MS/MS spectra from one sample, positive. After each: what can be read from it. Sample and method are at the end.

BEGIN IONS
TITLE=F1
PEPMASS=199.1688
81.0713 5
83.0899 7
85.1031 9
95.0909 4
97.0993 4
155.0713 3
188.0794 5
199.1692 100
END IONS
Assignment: Best ion formula, uncertain: C12H23O2+. This scan alone may not settle the call. RT = 4.0 min

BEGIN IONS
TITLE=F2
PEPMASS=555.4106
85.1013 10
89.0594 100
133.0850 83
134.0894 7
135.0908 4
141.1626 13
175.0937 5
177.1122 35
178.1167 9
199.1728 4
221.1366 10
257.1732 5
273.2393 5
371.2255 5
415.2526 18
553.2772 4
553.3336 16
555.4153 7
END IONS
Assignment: C28H59O10+; most likely C28H58O10 as [M+H]+. No structure assigned. RT = 4.0 min.
Peaks: 555.4153 precursor; 415.2526 C18H39O10+; 371.2255 C16H35O9+; 257.1732 C14H25O4+; 221.1366 C10H21O5+; 177.1122 C8H17O4+; 141.1626 C10H21+; 133.0850 C6H13O3+; 89.0594 C4H9O2+; 85.1013 C6H13+
Chance of each structure for C28H58O10 [M+H]+: CCCCCCCCCCOCCOCCOCCOCCOCCOCCOCCOCCOCCO: 21%; CC(C)CCCCCCCOCCOCCOCCOCCOCCOCCOCCOCCOCCO: 4%; CCCCCCCCC(C)OCCOCCOCCOCCOCCOCCOCCOCCOCCO (in silico): 3%; something else: 72%

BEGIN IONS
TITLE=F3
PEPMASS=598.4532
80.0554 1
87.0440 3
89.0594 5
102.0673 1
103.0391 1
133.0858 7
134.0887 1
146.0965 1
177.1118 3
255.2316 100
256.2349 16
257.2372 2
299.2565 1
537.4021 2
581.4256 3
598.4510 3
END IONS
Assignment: Tentatively CCCCCCCCCCCCCC(=O)OCCOCCOCCOCCOCCOCCOCCOCCO or a related isomer (C30H60O10, [M+NH4]+). RT = 5.1 min.
Peaks: 598.4510 precursor; 255.2316 C16H31O2+; 133.0858 C6H13O3+; 89.0594 C4H9O2+
Chance of each structure for C30H60O10 [M+NH4]+: CCCCCCCCCCCCCC(=O)OCCOCCOCCOCCOCCOCCOCCOCCO: 65%; something else: 35%

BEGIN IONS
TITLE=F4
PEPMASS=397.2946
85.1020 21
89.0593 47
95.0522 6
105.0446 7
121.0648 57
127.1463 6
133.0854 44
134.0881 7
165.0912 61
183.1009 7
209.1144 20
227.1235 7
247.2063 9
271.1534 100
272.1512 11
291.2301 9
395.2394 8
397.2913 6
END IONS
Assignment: Tentatively CCCCCCC(C)(C)c1ccc(OCCOCCOCCOCCO)cc1 or a related isomer (C23H40O5, [M+H]+). RT = 4.8 min.
Peaks: 397.2913 precursor; 291.2301 C19H31O2+; 271.1534 C14H23O5+; 247.2063 C17H27O+; 183.1009 C10H15O3+; 165.0912 C10H13O2+; 121.0648 C8H9O+; 85.1020 C6H13+
Chance of each structure for C23H40O5 [M+H]+: CCCCCCC(C)(C)c1ccc(OCCOCCOCCOCCO)cc1: 38%; CCCC(C)(CC(C)C)c1ccc(OCCOCCOCCOCCO)cc1: 5%; CCC(C)CCC(CC)c1ccc(OCCOCCOCCOCCO)cc1: 4%; something else: 53%

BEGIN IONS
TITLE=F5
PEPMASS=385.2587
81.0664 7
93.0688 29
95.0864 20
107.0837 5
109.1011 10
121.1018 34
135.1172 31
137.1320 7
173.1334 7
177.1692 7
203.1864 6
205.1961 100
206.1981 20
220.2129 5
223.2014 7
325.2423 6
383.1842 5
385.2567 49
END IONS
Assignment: Best ion formula, uncertain: C21H37O6+. This scan alone may not settle the call. RT = 4.8 min

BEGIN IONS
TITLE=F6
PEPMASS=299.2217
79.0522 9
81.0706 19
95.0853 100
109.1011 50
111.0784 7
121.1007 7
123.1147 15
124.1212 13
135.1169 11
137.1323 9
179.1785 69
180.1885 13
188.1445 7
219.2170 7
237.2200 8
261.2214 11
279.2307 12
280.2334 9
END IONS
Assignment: Best ion formula, uncertain: C17H31O4+. RT = 4.8 min.
Peaks: 237.2200 C16H29O+; 179.1785 C13H23+; 137.1323 C10H17+; 135.1169 C10H15+; 121.1007 C9H13+; 109.1011 C8H13+; 95.0853 C7H11+; 81.0706 C6H9+

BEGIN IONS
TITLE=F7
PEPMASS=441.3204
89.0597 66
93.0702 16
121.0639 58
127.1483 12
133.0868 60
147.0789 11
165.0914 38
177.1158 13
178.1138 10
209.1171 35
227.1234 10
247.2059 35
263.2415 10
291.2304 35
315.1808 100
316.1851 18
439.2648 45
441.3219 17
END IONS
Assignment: Tentatively CCCCCCCCCc1ccc(OCCOCCOCCOCCOCCO)cc1 or a related isomer (C25H44O6, [M+H]+). RT = 4.8 min.
Peaks: 441.3219 precursor; 315.1808 C16H27O6+; 291.2304 C19H31O2+; 247.2059 C17H27O+; 209.1171 C12H17O3+; 165.0914 C10H13O2+; 127.1483 C9H19+; 121.0639 C8H9O+; 93.0702 C7H9+
Chance of each structure for C25H44O6 [M+H]+: CCCCCCC(C)(C)c1ccc(OCCOCCOCCOCCOCCO)cc1: 23%; CCCCCCCCCc1ccc(OCCOCCOCCOCCOCCO)cc1: 22%; something else: 55%

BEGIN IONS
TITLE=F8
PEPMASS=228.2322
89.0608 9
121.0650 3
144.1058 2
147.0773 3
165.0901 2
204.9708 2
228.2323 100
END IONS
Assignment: Best ion formula, uncertain: C14H30NO+. This scan alone may not settle the call. RT = 4.9 min

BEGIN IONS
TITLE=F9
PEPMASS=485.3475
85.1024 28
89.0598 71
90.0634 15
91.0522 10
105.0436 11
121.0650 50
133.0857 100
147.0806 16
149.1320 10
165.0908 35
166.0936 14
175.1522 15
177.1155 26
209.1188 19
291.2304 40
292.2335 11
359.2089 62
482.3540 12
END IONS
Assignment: Best ion formula, uncertain: C27H49O7+. This scan alone may not settle the call. RT = 4.7 min.
Peaks: 291.2304 C19H31O2+; 165.0908 C10H13O2+; 149.1320 C11H17+; 147.0806 C10H11O+; 121.0650 C8H9O+
Chance of each structure for C27H48O7 [M+H]+: CCCCCCCCCc1ccc(OCCOCCOCCOCCOCCOCCO)cc1: 36%; CCCCCCCCCc1ccccc1OCCOCCOCCOCCOCCOCCO: 6%; something else: 58%

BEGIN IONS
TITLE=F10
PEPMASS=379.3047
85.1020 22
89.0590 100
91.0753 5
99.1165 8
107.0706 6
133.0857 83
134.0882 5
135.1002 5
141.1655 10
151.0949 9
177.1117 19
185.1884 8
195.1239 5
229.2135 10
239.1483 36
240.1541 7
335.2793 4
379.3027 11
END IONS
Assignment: C20H43O6+; most likely C20H42O6 as [M+H]+. No structure assigned. Class: Organooxygen compounds. RT = 4.1 min.
Peaks: 379.3027 precursor; 335.2793 C18H39O5+; 239.1483 C10H23O6+; 185.1884 C12H25O+; 177.1117 C8H17O4+; 135.1002 C6H15O3+; 133.0857 C6H13O3+; 107.0706 C4H11O3+; 99.1165 C7H15+; 91.0753 C4H11O2+; 89.0590 C4H9O2+
Chance of each structure for C20H42O6 [M+H]+: 2-[2-[2-[2-(2-decoxyethoxy)ethoxy]ethoxy]ethoxy]ethanol, CCCCCCCCCCOCCOCCOCCOCCOCCO: 30%; CCCCCCCCC(C)OCCOCCOCCOCCOCCO: 17%; CCCCCCC(C)CCOCCOCCOCCOCCOCCO: 4%; something else: 49%

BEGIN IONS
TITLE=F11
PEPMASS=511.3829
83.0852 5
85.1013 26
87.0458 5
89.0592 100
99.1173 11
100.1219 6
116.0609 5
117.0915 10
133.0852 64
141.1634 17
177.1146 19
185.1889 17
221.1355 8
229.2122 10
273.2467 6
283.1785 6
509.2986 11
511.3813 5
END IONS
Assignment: Best ion formula, uncertain: C26H55O9+. RT = 4.1 min.
Peaks: 511.3813 precursor; 185.1889 C12H25O+; 141.1634 C10H21+; 133.0852 C6H13O3+; 117.0915 C6H13O2+; 99.1173 C7H15+; 89.0592 C4H9O2+; 85.1013 C6H13+; 83.0852 C6H11+
Chance of each structure for C26H54O9 [M+H]+: CCCCCCCCCCOCCOCCOCCOCCOCCOCCOCCOCCO: 32%; CC(C)CCCCCCCOCCOCCOCCOCCOCCOCCOCCOCCO: 3%; something else: 65%

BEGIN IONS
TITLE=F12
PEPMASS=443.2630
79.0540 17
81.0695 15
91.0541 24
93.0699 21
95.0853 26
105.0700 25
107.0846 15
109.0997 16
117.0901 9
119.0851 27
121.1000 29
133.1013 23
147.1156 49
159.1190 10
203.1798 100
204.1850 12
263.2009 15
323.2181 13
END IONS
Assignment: Best ion formula, uncertain: C23H39O8+. RT = 4.0 min.
Peaks: 263.2009 C17H27O2+; 203.1798 C15H23+; 147.1156 C11H15+; 133.1013 C10H13+; 121.1000 C9H13+; 119.0851 C9H11+; 117.0901 C6H13O2+; 107.0846 C8H11+; 105.0700 C8H9+; 95.0853 C7H11+; 93.0699 C7H9+; 91.0541 C7H7+; 81.0695 C6H9+; 79.0540 C6H7+
Chance of each structure for C23H38O8 [M+H]+: Cochliobolin E, CC(=O)OCC1C2C(COC3OC(CO)C(O)C(O)C3O)=C(C)C1(C)CCC2C(C)C: 11%; something else: 89%

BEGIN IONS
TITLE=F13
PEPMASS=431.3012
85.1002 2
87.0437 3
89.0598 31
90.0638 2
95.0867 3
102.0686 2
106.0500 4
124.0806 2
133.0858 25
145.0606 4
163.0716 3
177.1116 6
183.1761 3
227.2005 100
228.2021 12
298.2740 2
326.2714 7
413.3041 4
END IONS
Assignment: C23H43O7+; most likely C23H42O7 as [M+H]+. No structure assigned. RT = 4.3 min.
Peaks: 227.2005 C14H27O2+; 177.1116 C8H17O4+; 133.0858 C6H13O3+; 89.0598 C4H9O2+
Chance of each structure: C=CC(=O)OCCOCCOCCOCCOC(=O)CCCCCCCCCCC as [M+H]+: 18%; CCCCCCCCCCCC(=O)OCCOCCOCCOCCOCCC(=O)O as [M+H-H2O]+: 6%; C#CCOCCOCCOCCOCCOCCOC(=O)CCCCCCCCC as [M+H]+: 3%; something else: 73%

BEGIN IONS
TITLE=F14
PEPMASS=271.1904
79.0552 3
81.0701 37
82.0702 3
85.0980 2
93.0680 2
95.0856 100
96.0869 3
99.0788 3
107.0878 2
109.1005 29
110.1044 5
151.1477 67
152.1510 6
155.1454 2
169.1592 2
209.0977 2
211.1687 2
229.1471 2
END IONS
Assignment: C15H27O4+; most likely C15H26O4 as [M+H]+. No structure assigned. RT = 3.9 min.
Peaks: 151.1477 C11H19+; 109.1005 C8H13+; 95.0856 C7H11+; 81.0701 C6H9+

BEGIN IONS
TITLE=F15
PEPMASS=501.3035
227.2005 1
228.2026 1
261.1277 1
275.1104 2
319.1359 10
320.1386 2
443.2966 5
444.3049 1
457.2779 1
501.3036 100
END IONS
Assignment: [M+Na]+ of C24H46O9; probably CCCCCCCCCCCC(=O)OCCOCCOCCOCCOCCOCC(=O)O or a near isomer. RT = 4.5 min.
Peaks: 501.3036 precursor; 227.2005 C14H27O2+
Chance of each structure for C24H46O9 [M+Na]+: CCCCCCCCCCCC(=O)OCCOCCOCCOCCOCCOCC(=O)O: 73%; something else: 27%

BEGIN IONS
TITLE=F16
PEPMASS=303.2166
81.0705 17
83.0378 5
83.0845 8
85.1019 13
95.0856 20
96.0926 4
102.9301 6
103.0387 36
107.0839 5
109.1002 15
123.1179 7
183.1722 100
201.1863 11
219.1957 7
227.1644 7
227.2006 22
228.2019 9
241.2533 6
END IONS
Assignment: C16H31O5+; most likely C16H30O5 as [M+H]+. No structure assigned. RT = 4.8 min.
Peaks: 227.2006 C14H27O2+; 227.1644 C13H23O3+; 219.1957 C12H27O3+; 109.1002 C8H13+; 103.0387 C4H7O3+; 95.0856 C7H11+; 85.1019 C6H13+; 83.0845 C6H11+; 81.0705 C6H9+
Chance of each structure for C16H30O5 [M+H]+: 2-(2-dodecanoyloxyethoxy)acetic acid, CCCCCCCCCCCC(=O)OCCOCC(=O)O: 18%; something else: 82%

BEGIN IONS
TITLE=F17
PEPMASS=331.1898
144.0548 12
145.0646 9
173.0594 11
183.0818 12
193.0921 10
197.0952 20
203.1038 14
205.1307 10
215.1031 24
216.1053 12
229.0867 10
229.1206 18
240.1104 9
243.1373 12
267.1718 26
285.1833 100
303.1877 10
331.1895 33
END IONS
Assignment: C20H27O4+; most likely C20H26O4 as [M+H]+. No structure assigned. RT = 4.2 min.
Peaks: 331.1895 precursor; 285.1833 C19H25O2+; 243.1373 C16H19O2+; 229.1206 C15H17O2+; 229.0867 C14H13O3+; 197.0952 C14H13O+; 173.0594 C11H9O2+; 145.0646 C10H9O+
Chance of each structure for C20H26O4 [M+H]+: Carnosol, CC(C)c1cc2c(c(O)c1O)C13CCCC(C)(C)C1CC2OC3=O: 26%; CC(C)c1cc(O)c2c(c1O)C1CC3C(C)(C)CCCC23C(=O)O1: 9%; something else: 65%

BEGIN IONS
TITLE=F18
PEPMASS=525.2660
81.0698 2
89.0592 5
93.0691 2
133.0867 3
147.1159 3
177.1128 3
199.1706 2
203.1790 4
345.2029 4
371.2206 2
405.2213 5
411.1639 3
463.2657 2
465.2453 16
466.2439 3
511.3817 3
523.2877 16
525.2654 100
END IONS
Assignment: Best ion formula, uncertain: C25H42NaO10+. This scan alone may not settle the call. RT = 4.0 min.
Peaks: 525.2654 precursor; 465.2453 C23H38NaO8+; 463.2657 C24H40NaO7+; 411.1639 C18H28NaO9+; 405.2213 C21H34NaO6+; 345.2029 C19H30NaO4+; 203.1790 C15H23+; 147.1159 C11H15+; 93.0691 C7H9+; 89.0592 C4H9O2+; 81.0698 C6H9+

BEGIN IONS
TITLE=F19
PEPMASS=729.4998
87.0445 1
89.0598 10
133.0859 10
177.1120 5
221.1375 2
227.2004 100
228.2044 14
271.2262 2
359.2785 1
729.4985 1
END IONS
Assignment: [M+H]+ of C36H72O14; probably CCCCCCCCCCCC(=O)OCCOCCOCCOCCOCCOCCOCCOCCOCCOCCOCCOCCO or a near isomer. RT = 4.4 min.
Peaks: 729.4985 precursor; 227.2004 C14H27O2+; 177.1120 C8H17O4+; 133.0859 C6H13O3+; 89.0598 C4H9O2+
Chance of each structure for C36H72O14 [M+H]+: CCCCCCCCCCCC(=O)OCCOCCOCCOCCOCCOCCOCCOCCOCCOCCOCCOCCO: 74%; something else: 26%

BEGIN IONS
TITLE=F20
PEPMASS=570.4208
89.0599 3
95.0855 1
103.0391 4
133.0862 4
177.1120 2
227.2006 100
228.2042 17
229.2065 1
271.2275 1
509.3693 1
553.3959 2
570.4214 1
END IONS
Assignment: [M+NH4]+ of C28H56O10; probably CCCCCCCCCCCC(=O)OCCOCCOCCOCCOCCOCCOCCOCCO or a near isomer. RT = 4.5 min.
Peaks: 570.4214 precursor; 227.2006 C14H27O2+
Chance of each structure for C28H56O10 [M+NH4]+: CCCCCCCCCCCC(=O)OCCOCCOCCOCCOCCOCCOCCOCCO: 76%; something else: 24%

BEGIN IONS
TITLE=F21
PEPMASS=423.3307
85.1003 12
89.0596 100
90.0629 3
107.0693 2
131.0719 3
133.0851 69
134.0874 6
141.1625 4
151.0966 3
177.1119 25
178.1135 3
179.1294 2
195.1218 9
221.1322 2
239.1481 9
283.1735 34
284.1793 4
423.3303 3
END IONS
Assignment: Tentatively CCCCCCCCCCOCCOCCOCCOCCOCCOCCO or a related isomer (C22H46O7, [M+H]+). Class: Organooxygen compounds. RT = 4.1 min.
Peaks: 423.3303 precursor; 283.1735 C12H27O7+; 239.1481 C10H23O6+; 195.1218 C8H19O5+; 177.1119 C8H17O4+; 141.1625 C10H21+; 133.0851 C6H13O3+; 89.0596 C4H9O2+; 85.1003 C6H13+
Chance of each structure for C22H46O7 [M+H]+: CCCCCCCCCCOCCOCCOCCOCCOCCOCCO: 63%; CCCCCC(CCC)COCCOCCOCCOCCOCCOCCO: 5%; something else: 32%

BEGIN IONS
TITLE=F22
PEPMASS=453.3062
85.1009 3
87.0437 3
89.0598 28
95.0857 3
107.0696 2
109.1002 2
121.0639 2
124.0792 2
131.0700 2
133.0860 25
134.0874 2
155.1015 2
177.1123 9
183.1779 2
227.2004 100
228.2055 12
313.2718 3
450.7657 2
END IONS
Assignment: Formula candidates: C22H45O9+ 0.62; C23H41N4O5+ 0.10. If right, neutral C22H44O9, [M+H]+. Assuming C22H45O9+: fragments: 227.2004 C14H27O2+, 177.1123 C8H17O4+, 133.0860 C6H13O3+, 89.0598 C4H9O2+. RT = 4.3 min

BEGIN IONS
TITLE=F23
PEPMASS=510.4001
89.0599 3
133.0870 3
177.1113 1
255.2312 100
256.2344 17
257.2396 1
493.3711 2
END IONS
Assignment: Tentatively CCCCCCCCCCCCCC(=O)OCCOCCOCCOCCOCCOCCO or a related isomer (C26H52O8, [M+NH4]+). RT = 5.2 min.
Peaks: 255.2312 C16H31O2+
Chance of each structure for C26H52O8 [M+NH4]+: CCCCCCCCCCCCCC(=O)OCCOCCOCCOCCOCCOCCO: 60%; something else: 40%

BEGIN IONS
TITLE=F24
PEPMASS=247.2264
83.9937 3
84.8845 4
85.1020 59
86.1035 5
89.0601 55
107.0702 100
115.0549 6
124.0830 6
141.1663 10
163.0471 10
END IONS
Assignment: C14H31O3+; most likely C14H30O3 as [M+H]+. No structure assigned. This scan alone may not settle the call. RT = 4.3 min.
Peaks: 107.0702 C4H11O3+
Chance of each structure for C14H30O3 [M+H]+: 2-(2-decoxyethoxy)ethanol, CCCCCCCCCCOCCOCCO: 11%; something else: 89%

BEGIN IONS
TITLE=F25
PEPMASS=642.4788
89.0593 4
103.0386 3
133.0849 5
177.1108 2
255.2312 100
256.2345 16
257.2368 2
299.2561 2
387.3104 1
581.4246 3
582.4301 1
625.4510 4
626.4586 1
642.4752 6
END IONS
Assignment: Tentatively CCCCCCCCCCCCCC(=O)OCCOCCOCCOCCOCCOCCOCCOCCOCCO or a related isomer (C32H64O11, [M+NH4]+). Class: Fatty Acyls. RT = 5.1 min.
Peaks: 642.4752 precursor; 625.4510 C32H65O11+; 255.2312 C16H31O2+; 133.0849 C6H13O3+
Chance of each structure for C32H64O11 [M+NH4]+: CCCCCCCCCCCCCC(=O)OCCOCCOCCOCCOCCOCCOCCOCCOCCO: 67%; something else: 33%

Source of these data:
Organism or sample type: Homo sapiens
Instrument: maXis
Study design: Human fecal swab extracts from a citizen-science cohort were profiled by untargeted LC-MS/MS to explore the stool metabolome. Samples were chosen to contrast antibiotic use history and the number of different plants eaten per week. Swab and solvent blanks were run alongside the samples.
Extract: 90% ethanol
Material: feces (swab extract)
Data set: AMG 500 09202016
